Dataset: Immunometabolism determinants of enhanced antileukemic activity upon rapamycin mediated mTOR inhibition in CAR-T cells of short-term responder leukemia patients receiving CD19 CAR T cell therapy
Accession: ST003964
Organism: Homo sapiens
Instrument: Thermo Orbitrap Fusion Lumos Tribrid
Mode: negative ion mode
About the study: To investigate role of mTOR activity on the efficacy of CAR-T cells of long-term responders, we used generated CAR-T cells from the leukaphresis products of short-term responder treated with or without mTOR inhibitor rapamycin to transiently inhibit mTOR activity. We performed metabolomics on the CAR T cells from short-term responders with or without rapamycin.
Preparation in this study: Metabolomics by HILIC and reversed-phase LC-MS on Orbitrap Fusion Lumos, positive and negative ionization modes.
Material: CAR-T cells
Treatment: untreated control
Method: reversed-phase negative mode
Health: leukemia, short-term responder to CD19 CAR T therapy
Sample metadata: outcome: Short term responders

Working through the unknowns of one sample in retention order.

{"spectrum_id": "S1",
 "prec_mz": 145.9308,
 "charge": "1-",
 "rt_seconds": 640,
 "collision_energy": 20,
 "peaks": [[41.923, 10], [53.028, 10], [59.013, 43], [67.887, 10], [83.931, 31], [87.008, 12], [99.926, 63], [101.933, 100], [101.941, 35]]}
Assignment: Likely inorganic or metal-containing ion.

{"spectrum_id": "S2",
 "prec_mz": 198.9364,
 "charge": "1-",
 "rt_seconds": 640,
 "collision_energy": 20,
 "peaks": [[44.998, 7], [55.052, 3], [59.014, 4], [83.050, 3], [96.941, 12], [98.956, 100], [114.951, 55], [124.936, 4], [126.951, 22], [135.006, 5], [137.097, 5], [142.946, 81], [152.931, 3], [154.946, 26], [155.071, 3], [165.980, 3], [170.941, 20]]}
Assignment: Likely inorganic or metal-containing ion.

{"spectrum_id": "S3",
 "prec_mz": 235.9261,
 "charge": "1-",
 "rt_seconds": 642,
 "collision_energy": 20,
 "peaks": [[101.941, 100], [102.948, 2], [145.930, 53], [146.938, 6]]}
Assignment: Likely inorganic or metal-containing ion.

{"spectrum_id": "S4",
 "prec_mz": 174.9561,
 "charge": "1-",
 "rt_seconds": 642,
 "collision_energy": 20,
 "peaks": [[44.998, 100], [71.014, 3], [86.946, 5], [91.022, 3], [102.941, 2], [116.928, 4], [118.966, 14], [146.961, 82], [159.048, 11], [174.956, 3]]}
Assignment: Likely inorganic or metal-containing ion.

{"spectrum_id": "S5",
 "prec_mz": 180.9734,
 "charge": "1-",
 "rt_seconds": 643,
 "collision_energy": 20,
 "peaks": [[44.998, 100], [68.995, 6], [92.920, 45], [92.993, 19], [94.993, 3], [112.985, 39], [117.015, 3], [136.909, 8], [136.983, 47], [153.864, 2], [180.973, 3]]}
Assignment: Likely inorganic or metal-containing ion.

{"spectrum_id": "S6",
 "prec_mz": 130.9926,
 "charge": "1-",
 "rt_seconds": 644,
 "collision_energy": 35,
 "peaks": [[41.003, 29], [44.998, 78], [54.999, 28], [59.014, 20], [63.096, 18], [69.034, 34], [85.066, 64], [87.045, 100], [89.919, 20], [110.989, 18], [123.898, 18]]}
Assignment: Unknown.

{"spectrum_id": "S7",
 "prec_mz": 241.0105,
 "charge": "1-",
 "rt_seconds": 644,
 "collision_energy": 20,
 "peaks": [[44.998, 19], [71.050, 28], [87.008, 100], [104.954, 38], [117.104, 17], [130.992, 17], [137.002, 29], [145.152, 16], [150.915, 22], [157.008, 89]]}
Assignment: The ion is C6H4F7O2-. This scan alone may not settle the call. Some main peaks are unassigned, so the spectrum may be mixed.

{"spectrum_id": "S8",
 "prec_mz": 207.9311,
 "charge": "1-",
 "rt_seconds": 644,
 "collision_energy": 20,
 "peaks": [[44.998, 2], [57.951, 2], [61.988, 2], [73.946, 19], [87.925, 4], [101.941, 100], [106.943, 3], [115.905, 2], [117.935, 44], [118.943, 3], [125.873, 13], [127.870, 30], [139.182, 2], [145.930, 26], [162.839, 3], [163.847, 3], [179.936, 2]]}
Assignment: Likely inorganic or metal-containing ion.

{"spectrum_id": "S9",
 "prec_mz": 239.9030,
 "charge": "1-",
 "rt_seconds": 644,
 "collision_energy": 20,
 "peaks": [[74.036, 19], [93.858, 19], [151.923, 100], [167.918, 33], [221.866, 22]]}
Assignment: Likely inorganic or metal-containing ion.

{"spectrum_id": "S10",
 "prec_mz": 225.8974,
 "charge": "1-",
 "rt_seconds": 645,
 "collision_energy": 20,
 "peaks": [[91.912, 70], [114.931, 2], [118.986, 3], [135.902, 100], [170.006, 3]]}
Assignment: Likely inorganic or metal-containing ion. This scan alone may not settle the call.

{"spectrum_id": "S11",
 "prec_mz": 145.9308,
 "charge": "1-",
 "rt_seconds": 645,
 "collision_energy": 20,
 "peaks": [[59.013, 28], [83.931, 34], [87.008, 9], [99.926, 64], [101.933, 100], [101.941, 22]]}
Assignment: Likely inorganic or metal-containing ion.

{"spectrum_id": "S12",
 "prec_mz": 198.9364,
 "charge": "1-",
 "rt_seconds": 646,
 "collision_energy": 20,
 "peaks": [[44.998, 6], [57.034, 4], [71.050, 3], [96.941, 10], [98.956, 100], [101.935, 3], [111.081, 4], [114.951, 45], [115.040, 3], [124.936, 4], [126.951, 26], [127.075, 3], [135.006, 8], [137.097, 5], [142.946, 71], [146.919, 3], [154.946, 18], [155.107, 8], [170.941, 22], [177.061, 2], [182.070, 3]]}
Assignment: Likely inorganic or metal-containing ion.

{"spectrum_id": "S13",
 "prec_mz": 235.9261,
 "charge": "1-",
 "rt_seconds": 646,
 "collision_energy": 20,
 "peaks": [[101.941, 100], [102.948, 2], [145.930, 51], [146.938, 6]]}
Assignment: Likely inorganic or metal-containing ion.

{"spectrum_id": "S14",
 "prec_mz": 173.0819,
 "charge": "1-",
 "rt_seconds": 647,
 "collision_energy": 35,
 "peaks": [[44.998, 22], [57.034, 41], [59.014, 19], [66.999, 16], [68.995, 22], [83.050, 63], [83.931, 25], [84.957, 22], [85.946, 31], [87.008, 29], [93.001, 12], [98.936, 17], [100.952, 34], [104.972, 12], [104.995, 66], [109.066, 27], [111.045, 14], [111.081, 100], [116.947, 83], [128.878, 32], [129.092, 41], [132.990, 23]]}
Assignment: The ion is C8H13O4-. Some main peaks are unassigned, so the spectrum may be mixed. The spectrum may be mixed.

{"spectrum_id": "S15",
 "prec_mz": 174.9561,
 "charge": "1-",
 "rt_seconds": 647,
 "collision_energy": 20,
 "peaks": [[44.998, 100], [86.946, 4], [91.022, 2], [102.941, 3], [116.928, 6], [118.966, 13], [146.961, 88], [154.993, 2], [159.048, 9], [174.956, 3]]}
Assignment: Likely inorganic or metal-containing ion.

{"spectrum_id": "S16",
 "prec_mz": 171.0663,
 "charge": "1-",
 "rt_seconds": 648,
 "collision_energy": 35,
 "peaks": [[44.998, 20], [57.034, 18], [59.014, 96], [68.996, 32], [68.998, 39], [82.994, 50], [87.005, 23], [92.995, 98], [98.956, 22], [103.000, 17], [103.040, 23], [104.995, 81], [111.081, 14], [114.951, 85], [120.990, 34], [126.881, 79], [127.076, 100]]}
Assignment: Tentative composition C8H11O4-. Some main peaks are unassigned, so the spectrum may be mixed. The spectrum may be mixed.

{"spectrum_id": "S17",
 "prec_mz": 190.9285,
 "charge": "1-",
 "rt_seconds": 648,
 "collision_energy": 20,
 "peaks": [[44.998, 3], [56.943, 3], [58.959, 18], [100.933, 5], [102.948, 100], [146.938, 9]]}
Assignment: Likely inorganic or metal-containing ion.

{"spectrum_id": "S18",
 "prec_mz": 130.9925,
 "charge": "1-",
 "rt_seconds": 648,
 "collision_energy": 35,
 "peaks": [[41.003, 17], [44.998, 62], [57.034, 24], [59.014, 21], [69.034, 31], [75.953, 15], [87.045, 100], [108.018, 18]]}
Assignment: Unassigned.

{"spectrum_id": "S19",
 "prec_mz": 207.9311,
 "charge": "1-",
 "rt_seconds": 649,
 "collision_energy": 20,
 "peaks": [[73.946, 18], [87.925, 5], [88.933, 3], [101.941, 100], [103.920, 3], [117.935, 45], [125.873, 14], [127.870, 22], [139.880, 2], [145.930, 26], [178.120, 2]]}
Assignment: Likely inorganic or metal-containing ion.
